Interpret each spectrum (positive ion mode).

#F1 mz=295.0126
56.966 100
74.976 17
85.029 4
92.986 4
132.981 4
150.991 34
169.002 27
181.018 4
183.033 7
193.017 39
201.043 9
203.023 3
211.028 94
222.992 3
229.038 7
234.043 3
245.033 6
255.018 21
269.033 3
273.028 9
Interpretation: Probably not a sample metabolite as such: calcium adduct ion, CaC11H11O7+. Confidence 0.74. Energy setting: 27.5.

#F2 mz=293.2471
55.055 11 C4H7+
67.055 100 C5H7+
69.071 13 C5H9+
79.055 15 C6H7+
81.071 93 C6H9+
83.086 6 C6H11+
91.055 7 C7H7+
93.070 18 C7H9+
95.086 76 C7H11+
105.070 7 C8H9+
107.086 12 C8H11+
109.101 28 C8H13+
119.085 6 C9H11+
121.101 12 C9H13+
123.117 15 C9H15+
131.085 7 C10H11+
135.117 7 C10H15+
137.133 10 C10H17+
173.133 8
261.222 7 C18H29O+
275.200 9
293.247 13 C19H33O2+ precursor
Interpretation: Tentatively the lipid FA 18:3 methyl ester (C19H32O2, [M+H]+). Confidence 0.59. Energy setting: 27.5.

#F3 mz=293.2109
53.039 25 C4H5+
55.019 31 C3H3O+
55.055 42 C4H7+
67.055 69 C5H7+
69.071 51 C5H9+
79.055 57 C6H7+
81.034 46 C5H5O+
81.071 100 C6H9+
83.086 24 C6H11+
91.055 65 C7H7+
93.070 53 C7H9+
95.050 27 C6H7O+
95.086 50 C7H11+
97.065 40 C6H9O+
105.070 86 C8H9+
107.049 42 C7H7O+
119.086 41 C9H11+
131.086 30 C10H11+
133.101 56 C10H13+
179.143 23 C12H19O+
275.201 73 C18H27O2+
293.211 49 C18H29O3+ precursor
Interpretation: Ion C18H29O3+, likely [M+H]+ of C18H28O3; structure open. Class: Fatty Acyls. Confidence 0.79. Energy setting: 27.5.

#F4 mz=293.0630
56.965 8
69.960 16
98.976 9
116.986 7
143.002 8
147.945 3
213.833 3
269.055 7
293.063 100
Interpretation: Likely inorganic or metal-containing ion. Confidence 0.65. Energy setting: 27.5.

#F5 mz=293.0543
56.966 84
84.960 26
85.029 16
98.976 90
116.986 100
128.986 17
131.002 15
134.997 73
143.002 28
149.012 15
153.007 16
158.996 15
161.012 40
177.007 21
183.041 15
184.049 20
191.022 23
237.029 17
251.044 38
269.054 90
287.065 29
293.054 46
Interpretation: Probably not a sample metabolite as such: calcium adduct ion, CaC9H17O8+. Confidence 0.65. Energy setting: 27.5.

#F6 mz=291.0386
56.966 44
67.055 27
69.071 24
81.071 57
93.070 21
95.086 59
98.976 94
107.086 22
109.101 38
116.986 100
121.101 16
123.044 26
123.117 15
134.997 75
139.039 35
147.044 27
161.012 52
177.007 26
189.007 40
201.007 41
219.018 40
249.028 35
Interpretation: Probably not a sample metabolite as such: calcium adduct ion, CaC9H15O8+. Confidence 0.57. Energy setting: 27.5.

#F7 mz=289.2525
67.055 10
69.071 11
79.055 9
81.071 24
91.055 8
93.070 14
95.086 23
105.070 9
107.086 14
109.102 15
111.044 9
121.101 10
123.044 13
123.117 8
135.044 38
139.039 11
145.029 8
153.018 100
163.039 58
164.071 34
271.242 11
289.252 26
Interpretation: The ion is C20H33O+. Energy setting: 27.5.

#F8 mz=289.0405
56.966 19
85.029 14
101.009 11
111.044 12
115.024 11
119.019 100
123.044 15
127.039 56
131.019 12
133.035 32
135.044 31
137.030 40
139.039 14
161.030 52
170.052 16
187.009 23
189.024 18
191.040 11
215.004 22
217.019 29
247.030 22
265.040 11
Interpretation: Mass differences fit C2H2O to 247.030. Energy setting: 27.5.

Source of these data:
Organism listed for the study: Cheniella glauca
Instrument: Q Exactive
Dataset: Reference metabolome of Cheniella glauca, several tissues, redundant spectra removed
